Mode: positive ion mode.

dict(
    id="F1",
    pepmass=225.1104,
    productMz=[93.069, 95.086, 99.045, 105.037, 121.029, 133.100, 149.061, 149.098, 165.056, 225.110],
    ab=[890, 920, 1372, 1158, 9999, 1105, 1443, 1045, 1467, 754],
    annotation=["C7H9+", "C7H11+", "C5H7O2+", "", "C7H5O2+", "C10H13+", "C9H9O2+", "C10H13O+", "C9H9O3+", ""]
)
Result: Best ion formula, uncertain: C12H17O4+. This spectrum alone may not be enough to confirm it. Estimated probability 0.57. Eluted at 3.0 min.
Structure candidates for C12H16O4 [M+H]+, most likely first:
  2-(2-methoxyethoxy)ethyl benzoate, COCCOCCOC(=O)c1ccccc1 (26%)
  something else (74%)

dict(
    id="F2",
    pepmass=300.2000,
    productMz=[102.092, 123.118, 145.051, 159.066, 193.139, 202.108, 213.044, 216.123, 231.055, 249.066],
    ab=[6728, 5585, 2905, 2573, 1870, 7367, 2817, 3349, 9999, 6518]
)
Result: No annotation. Eluted at 3.0 min.

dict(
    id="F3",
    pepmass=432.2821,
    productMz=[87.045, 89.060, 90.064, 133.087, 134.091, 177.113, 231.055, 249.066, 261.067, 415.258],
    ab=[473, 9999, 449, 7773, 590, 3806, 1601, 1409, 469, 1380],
    annotation=["C4H7O2+", "C4H9O2+", "", "C6H13O3+", "", "C8H17O4+", "", "", "", "C18H39O10+"]
)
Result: [M+NH4]+ of C18H38O10, probably Nonaethylene glycol, OCCOCCOCCOCCOCCOCCOCCOCCOCCO. Likely class: Organooxygen compounds. Estimated probability 0.85. Eluted at 3.0 min.
Structure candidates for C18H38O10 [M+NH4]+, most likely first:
  Nonaethylene glycol, OCCOCCOCCOCCOCCOCCOCCOCCOCCO (85%)
  something else (15%)

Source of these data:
Sample origin: Homo sapiens
Mass spectrometer: maXis
Preparation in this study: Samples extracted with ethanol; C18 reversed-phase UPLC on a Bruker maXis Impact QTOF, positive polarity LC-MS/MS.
This injection: material: oral cavity swab; method: C18 RP-UPLC maXis Impact positive mode; clinical group: healthy late preterm infant
